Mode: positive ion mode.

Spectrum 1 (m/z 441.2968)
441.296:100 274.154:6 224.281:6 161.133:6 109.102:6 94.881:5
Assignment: Tentatively Maxacalcitol, C=C1C(=CC=C2CCCC3(C)C2CCC3C(C)OCCC(C)(C)O)CC(O)CC1O or a related isomer (C26H42O4, [M+Na]+). Confidence 0.62. Elutes at 394 s.
Assigned peaks: m/z 109.102 C8H13+ | m/z 161.133 C12H17+ | m/z 274.154 C15H23NaO3+• | m/z 441.296 C26H42NaO4+ (precursor)
Chance of each structure for C26H42O4 [M+Na]+: Maxacalcitol, C=C1C(=CC=C2CCCC3(C)C2CCC3C(C)OCCC(C)(C)O)CC(O)CC1O, p=0.48 | C=C1C(=CC=C2CCCC3(C)C2CCC3C(C)COCC(C)(C)O)CC(O)CC1O, p=0.08 | something else, p=0.44

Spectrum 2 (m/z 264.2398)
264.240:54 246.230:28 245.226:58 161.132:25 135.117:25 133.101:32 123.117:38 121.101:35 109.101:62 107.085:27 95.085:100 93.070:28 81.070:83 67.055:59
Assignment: Likely formula C18H32O2 ([M+H-H2O]+, ion C18H31O+). What was isolated is the M+1 isotope of that ion. Confidence 0.87. Elutes at 395 s.

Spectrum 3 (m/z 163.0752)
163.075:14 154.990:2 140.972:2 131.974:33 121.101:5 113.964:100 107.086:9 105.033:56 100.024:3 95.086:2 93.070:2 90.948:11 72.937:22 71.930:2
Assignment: Ion formula C10H11O2+; adduct and structure open. Some main peaks are unassigned, so the spectrum may be mixed. Elutes at 396 s.

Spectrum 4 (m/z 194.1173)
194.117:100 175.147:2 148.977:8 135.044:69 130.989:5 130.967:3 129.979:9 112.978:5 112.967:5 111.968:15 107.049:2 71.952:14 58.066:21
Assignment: [M]+ of C11H16NO2; best candidate, uncertain: (4-carboxyphenyl)methyl-trimethylazanium, C[N+](C)(C)Cc1ccc(C(=O)O)cc1. Confidence 0.52. Elutes at 397 s.
Assigned peaks: m/z 58.066 C3H8N+ loss of C8H8O2 | m/z 135.044 C8H7O2+ loss of C3H9N | m/z 194.117 C11H16NO2+ (precursor)
Chance of each structure for C11H16NO2 [M]+: (4-carboxyphenyl)methyl-trimethylazanium, C[N+](C)(C)Cc1ccc(C(=O)O)cc1, p=0.52 | something else, p=0.48

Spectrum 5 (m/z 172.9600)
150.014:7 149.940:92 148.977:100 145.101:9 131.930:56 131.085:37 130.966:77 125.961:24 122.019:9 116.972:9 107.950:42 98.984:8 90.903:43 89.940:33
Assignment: Reads as inorganic or metal-containing ion. Confidence 0.80. Elutes at 397 s.

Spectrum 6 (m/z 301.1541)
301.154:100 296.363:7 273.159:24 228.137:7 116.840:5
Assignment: Likely formula C17H20N2O3 ([M+H]+, ion C17H21N2O3+). Confidence 0.79. Elutes at 398 s.
Assigned peaks: m/z 228.137 C15H18NO+ loss of C2H3NO2 | m/z 273.159 C16H21N2O2+ loss of CO | m/z 301.154 C17H21N2O3+ (precursor)
Chance of each structure for C17H20N2O3 [M+H]+: O=CC1CCN(c2ccc(C3CCC(=O)NC3=O)cc2)CC1, p=0.06 | CCC1(C)C=CC2=C(C=C1)C(=O)N(C1CCC(=O)NC1=O)C2, p=0.04 | something else, p=0.90

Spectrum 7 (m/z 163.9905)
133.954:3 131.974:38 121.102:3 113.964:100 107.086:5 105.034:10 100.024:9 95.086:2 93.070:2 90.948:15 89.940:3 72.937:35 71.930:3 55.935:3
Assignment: Reads as inorganic or metal-containing ion. Confidence 0.80. Elutes at 398 s.

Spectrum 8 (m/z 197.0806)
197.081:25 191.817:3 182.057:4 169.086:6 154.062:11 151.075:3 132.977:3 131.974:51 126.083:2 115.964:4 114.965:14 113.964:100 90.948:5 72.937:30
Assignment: Likely formula C10H12O4 ([M+H]+, ion C10H13O4+). Some main peaks are unassigned, so the spectrum may be mixed. Elutes at 401 s.

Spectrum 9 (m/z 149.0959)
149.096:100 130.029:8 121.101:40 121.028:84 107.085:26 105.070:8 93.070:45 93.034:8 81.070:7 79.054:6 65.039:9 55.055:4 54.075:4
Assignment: Ion formula C10H13O+; adduct and structure open. Confidence 1.00. Elutes at 402 s.
Assigned peaks: m/z 55.055 C4H7+ loss of C6H6O | m/z 65.039 C5H5+ loss of C5H8O | m/z 79.054 C6H7+ loss of C4H6O | m/z 81.070 C6H9+ loss of C4H4O | m/z 93.034 C6H5O+ loss of C4H8 | m/z 93.070 C7H9+ loss of C3H4O | m/z 105.070 C8H9+ loss of C2H4O | m/z 107.085 C8H11+ loss of C2H2O | m/z 121.101 C9H13+ loss of CO | m/z 149.096 C10H13O+ (precursor)
Chance of each structure for C10H12O [M+H]+: Mesitaldehyde, Cc1cc(C)c(C=O)c(C)c1, p=0.10 | Cuminaldehyde, CC(C)c1ccc(C=O)cc1, p=0.03 | 2,4,5-trimethylbenzaldehyde, Cc1cc(C)c(C=O)cc1C, p=0.03 | something else, p=0.84

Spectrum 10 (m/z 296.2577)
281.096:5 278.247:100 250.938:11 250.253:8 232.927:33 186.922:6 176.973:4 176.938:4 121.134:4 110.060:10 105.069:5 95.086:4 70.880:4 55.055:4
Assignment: Ion formula C18H34NO2+; adduct and structure open. A better scan would help confirm this. Confidence 0.97. Elutes at 403 s.
Assigned peaks: m/z 55.055 C4H7+ | m/z 95.086 C7H11+ | m/z 110.060 C6H8NO+ loss of C12H26O | m/z 250.253 C17H32N+ loss of CH2O2 | m/z 278.247 C18H32NO+ loss of H2O

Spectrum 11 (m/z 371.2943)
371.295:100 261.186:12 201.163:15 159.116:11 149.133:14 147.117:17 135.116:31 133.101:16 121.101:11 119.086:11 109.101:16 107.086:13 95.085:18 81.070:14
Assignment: [M+H-2H2O]+ of C25H42O4; probably Methyl Deoxycholate, COC(=O)CCC(C)C1CCC2C3CCC4CC(O)CCC4(C)C3CC(O)C12C or a near isomer. Confidence 0.76. Elutes at 404 s.
Assigned peaks: m/z 81.070 C6H9+ | m/z 95.085 C7H11+ | m/z 107.086 C8H11+ | m/z 109.101 C8H13+ | m/z 119.086 C9H11+ | m/z 121.101 C9H13+ | m/z 133.101 C10H13+ | m/z 135.116 C10H15+ | m/z 147.117 C11H15+ | m/z 149.133 C11H17+ | m/z 159.116 C12H15+ | m/z 201.163 C15H21+ loss of C10H18O2 | m/z 261.186 C17H25O2+ loss of C8H14 | m/z 371.295 C25H39O2+ (precursor)
Chance of each structure: Methyl Deoxycholate, COC(=O)CCC(C)C1CCC2C3CCC4CC(O)CCC4(C)C3CC(O)C12C as [M+H-2H2O]+, p=0.27 | COC(=O)CCC(C)C1CCC2C3C(O)CC4CC(O)CCC4(C)C3CCC12C as [M+H-2H2O]+, p=0.06 | COC(=O)CCC(C)C1CCC2C3CCC4C=CCCC4(C)C3CC(O)C12C as [M+H-H2O]+, p=0.05 | COC(=O)CCC(C)C1CCC2C3CCC4CC(O)CCC4(C)C3C(O)CC12C as [M+H-2H2O]+, p=0.05 | CC(CCC(=O)O)C1(C)CCC2C3C(O)CC4CC(O)CCC4(C)C3CCC21C as [M+H-2H2O]+, p=0.03 | something else, p=0.54

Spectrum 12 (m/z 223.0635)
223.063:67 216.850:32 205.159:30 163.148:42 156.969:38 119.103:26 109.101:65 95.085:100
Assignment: Reads as inorganic or metal-containing ion. A better scan would help confirm this. Confidence 0.78. Elutes at 405 s.

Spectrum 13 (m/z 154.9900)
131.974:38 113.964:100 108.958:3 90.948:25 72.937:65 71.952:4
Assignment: Reads as inorganic or metal-containing ion. Confidence 0.80. Elutes at 406 s.

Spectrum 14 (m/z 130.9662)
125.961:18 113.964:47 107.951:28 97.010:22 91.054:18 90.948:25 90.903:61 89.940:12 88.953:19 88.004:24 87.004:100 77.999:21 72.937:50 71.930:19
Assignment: Reads as inorganic or metal-containing ion. Confidence 0.80. Elutes at 406 s.

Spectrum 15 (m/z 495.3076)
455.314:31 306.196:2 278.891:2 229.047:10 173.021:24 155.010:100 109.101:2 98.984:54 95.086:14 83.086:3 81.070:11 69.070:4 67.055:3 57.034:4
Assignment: Likely formula C24H47O8P ([M+H]+, ion C24H48O8P+). Likely class: Glycerophospholipids. Confidence 0.98. Elutes at 410 s.
Assigned peaks: m/z 57.034 C3H5O+ | m/z 69.070 C5H9+ | m/z 81.070 C6H9+ | m/z 95.086 C7H11+ | m/z 98.984 H4O4P+ | m/z 155.010 C3H8O5P+ | m/z 173.021 C3H10O6P+ | m/z 229.047 C6H14O7P+

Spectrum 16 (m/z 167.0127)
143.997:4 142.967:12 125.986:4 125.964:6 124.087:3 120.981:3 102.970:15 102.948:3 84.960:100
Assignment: Reads as inorganic or metal-containing ion. Confidence 0.80. Elutes at 413 s.

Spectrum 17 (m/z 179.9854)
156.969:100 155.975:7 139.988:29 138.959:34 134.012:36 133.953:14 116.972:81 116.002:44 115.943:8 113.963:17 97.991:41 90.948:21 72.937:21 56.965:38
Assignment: Reads as inorganic or metal-containing ion. Confidence 0.80. Elutes at 413 s.

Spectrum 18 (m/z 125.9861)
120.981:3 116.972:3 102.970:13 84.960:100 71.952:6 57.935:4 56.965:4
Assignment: Likely calcium adduct ion: CaC3H4NO2+. Confidence 0.65. Elutes at 415 s.

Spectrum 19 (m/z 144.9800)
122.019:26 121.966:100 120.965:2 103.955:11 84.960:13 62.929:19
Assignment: Reads as inorganic or metal-containing ion. Confidence 0.80. Elutes at 415 s.

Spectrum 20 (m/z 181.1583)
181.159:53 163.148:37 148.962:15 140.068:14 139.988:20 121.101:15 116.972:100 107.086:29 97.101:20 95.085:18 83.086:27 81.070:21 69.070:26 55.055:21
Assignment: Ion formula C12H21O+; adduct and structure open. Confidence 1.00. Elutes at 418 s.
Assigned peaks: m/z 55.055 C4H7+ loss of C8H14O | m/z 69.070 C5H9+ loss of C7H12O | m/z 81.070 C6H9+ loss of C6H12O | m/z 83.086 C6H11+ loss of C6H10O | m/z 95.085 C7H11+ loss of C5H10O | m/z 97.101 C7H13+ loss of C5H8O | m/z 107.086 C8H11+ loss of C4H10O | m/z 121.101 C9H13+ loss of C3H8O | m/z 163.148 C12H19+ loss of H2O | m/z 181.159 C12H21O+ (precursor)

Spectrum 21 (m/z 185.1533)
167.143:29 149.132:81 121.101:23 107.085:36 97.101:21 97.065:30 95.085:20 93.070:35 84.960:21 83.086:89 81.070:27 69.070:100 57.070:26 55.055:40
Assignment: [M+H]+ of C11H20O2; probably delta-Undecalactone, CCCCCCC1CCCC(=O)O1 or a near isomer. Confidence 0.80. Elutes at 418 s.
Assigned peaks: m/z 55.055 C4H7+ loss of C7H14O2 | m/z 57.070 C4H9+ loss of C7H12O2 | m/z 69.070 C5H9+ loss of C6H12O2 | m/z 81.070 C6H9+ loss of C5H12O2 | m/z 83.086 C6H11+ loss of C5H10O2 | m/z 93.070 C7H9+ loss of C4H12O2 | m/z 95.085 C7H11+ loss of C4H10O2 | m/z 97.065 C6H9O+ loss of C5H12O | m/z 97.101 C7H13+ loss of C4H8O2 | m/z 107.085 C8H11+ loss of C3H10O2 | m/z 121.101 C9H13+ loss of C2H8O2 | m/z 149.132 C11H17+ loss of 2 H2O | m/z 167.143 C11H19O+ loss of H2O
Chance of each structure: delta-Undecalactone, CCCCCCC1CCCC(=O)O1 as [M+H]+, p=0.31 | 11-hydroxyundecanoic acid, O=C(O)CCCCCCCCCCO as [M+H-H2O]+, p=0.06 | CCCCCCC1(C)CCC(=O)O1 as [M+H]+, p=0.04 | something else, p=0.59

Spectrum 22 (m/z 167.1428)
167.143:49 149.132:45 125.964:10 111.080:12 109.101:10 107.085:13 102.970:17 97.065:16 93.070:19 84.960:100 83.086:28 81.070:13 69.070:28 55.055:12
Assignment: Ion formula C11H19O+; adduct and structure open. Confidence 1.00. Elutes at 418 s.
Assigned peaks: m/z 55.055 C4H7+ loss of C7H12O | m/z 69.070 C5H9+ loss of C6H10O | m/z 81.070 C6H9+ loss of C5H10O | m/z 83.086 C6H11+ loss of C5H8O | m/z 93.070 C7H9+ loss of C4H10O | m/z 97.065 C6H9O+ loss of C5H10 | m/z 107.085 C8H11+ loss of C3H8O | m/z 109.101 C8H13+ loss of C3H6O | m/z 111.080 C7H11O+ loss of C4H8 | m/z 149.132 C11H17+ loss of H2O | m/z 167.143 C11H19O+ (precursor)

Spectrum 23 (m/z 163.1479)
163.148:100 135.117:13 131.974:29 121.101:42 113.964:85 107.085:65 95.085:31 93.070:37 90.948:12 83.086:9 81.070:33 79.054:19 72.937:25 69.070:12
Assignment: Ion formula C12H19+; adduct and structure open. May be an in-source fragment. Confidence 0.99. Elutes at 419 s.
Assigned peaks: m/z 69.070 C5H9+ loss of C7H10 | m/z 79.054 C6H7+ loss of C6H12 | m/z 81.070 C6H9+ loss of C6H10 | m/z 83.086 C6H11+ loss of C6H8 | m/z 93.070 C7H9+ loss of C5H10 | m/z 95.085 C7H11+ loss of C5H8 | m/z 107.085 C8H11+ loss of C4H8 | m/z 121.101 C9H13+ loss of C3H6 | m/z 135.117 C10H15+ loss of C2H4 | m/z 163.148 C12H19+ (precursor)

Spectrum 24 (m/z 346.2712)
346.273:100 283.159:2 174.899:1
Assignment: Ion formula C20H37NNaO2+; adduct and structure open. This ion alone may not settle the call. Elutes at 420 s.

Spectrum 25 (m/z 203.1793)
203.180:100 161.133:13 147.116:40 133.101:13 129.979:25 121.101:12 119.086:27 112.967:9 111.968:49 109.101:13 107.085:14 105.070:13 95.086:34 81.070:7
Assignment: Ion formula C15H23+; adduct and structure open. Confidence 1.00. Elutes at 423 s.
Assigned peaks: m/z 81.070 C6H9+ loss of C9H14 | m/z 95.086 C7H11+ loss of C8H12 | m/z 105.070 C8H9+ loss of C7H14 | m/z 107.085 C8H11+ loss of C7H12 | m/z 109.101 C8H13+ loss of C7H10 | m/z 119.086 C9H11+ loss of C6H12 | m/z 121.101 C9H13+ loss of C6H10 | m/z 133.101 C10H13+ loss of C5H10 | m/z 147.116 C11H15+ loss of C4H8 | m/z 161.133 C12H17+ loss of C3H6 | m/z 203.180 C15H23+ (precursor)

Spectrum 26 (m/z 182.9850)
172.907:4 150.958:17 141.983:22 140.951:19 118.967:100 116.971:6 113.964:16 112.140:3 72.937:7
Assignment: Reads as inorganic or metal-containing ion. Confidence 0.80. Elutes at 424 s.

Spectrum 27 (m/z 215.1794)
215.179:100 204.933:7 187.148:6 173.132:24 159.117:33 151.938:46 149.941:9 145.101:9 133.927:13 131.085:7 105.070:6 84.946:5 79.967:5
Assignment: Ion formula C16H23+; adduct and structure open. A better scan would help confirm this. Elutes at 425 s.

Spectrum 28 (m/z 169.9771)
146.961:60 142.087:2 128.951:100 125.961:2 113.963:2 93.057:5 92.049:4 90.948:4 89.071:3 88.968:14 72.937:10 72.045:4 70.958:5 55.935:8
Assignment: Reads as inorganic or metal-containing ion. Confidence 0.80. Elutes at 426 s.

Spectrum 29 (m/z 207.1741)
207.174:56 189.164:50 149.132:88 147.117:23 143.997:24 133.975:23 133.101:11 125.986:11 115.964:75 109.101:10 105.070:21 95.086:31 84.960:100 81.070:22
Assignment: Ion formula C14H23O+; adduct and structure open. Confidence 0.92. Elutes at 426 s.
Assigned peaks: m/z 81.070 C6H9+ loss of C8H14O | m/z 95.086 C7H11+ loss of C7H12O | m/z 105.070 C8H9+ loss of C6H14O | m/z 109.101 C8H13+ loss of C6H10O | m/z 133.101 C10H13+ loss of C4H10O | m/z 147.117 C11H15+ loss of C3H8O | m/z 149.132 C11H17+ loss of C3H6O | m/z 189.164 C14H21+ loss of H2O | m/z 207.174 C14H23O+ (precursor)

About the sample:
Species: Mus musculus
Acquired on: Q Exactive
Preparation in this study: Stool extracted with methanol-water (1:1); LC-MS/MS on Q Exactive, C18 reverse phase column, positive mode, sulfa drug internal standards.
Sleep: sleep deprivation
Extract: methanol-water (1:1)
Method: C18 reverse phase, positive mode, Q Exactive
Strain: C57BL/6N
Latitude and longitude as deposited: 42.06 N, 87.67 W
Time: pre sleep deprivation
Material: stool
Treatment: MV
Data set: ONR Primary - Stool
Tags: sleep, GNPS, ONR, Stool, Metabolomics
Repository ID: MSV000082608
